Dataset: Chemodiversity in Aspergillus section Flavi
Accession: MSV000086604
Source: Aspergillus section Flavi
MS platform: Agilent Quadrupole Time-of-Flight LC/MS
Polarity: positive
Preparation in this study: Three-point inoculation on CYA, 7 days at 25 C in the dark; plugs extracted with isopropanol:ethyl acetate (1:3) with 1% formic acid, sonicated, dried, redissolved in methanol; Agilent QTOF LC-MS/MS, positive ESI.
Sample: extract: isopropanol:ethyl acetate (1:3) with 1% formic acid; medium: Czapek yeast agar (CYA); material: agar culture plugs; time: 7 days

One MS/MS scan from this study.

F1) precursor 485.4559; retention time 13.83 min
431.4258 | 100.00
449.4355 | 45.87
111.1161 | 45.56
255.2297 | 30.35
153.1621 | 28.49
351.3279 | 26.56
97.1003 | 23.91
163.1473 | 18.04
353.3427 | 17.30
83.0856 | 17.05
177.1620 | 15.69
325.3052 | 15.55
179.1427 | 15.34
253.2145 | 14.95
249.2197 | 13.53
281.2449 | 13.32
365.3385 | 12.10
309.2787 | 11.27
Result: Ion formula probably C30H61O4+.
Fragment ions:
  m/z 83.0856 C6H11+
  m/z 97.1003 C7H13+
  m/z 111.1161 C8H15+
  m/z 163.1473 C12H19+
  m/z 179.1427 C12H19O+
  m/z 249.2197 C17H29O+
  m/z 253.2145 C16H29O2+
  m/z 255.2297 C16H31O2+
  m/z 353.3427 C23H45O2+ (C7H16O2 lost)
  m/z 431.4258 C30H55O+ (3 H2O lost)
  m/z 449.4355 C30H57O2+ (2 H2O lost)
Possible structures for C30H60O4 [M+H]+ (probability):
  2,30-dihydroxytriacontanoic acid, O=C(O)C(O)CCCCCCCCCCCCCCCCCCCCCCCCCCCCO, p=0.04
  10,13-dihydroxytriacontanoic acid, CCCCCCCCCCCCCCCCCC(O)CCC(O)CCCCCCCCC(=O)O, p=0.03
  15,18-dihydroxytriacontanoic acid, CCCCCCCCCCCCC(O)CCC(O)CCCCCCCCCCCCCC(=O)O, p=0.03
  not listed, p=0.90
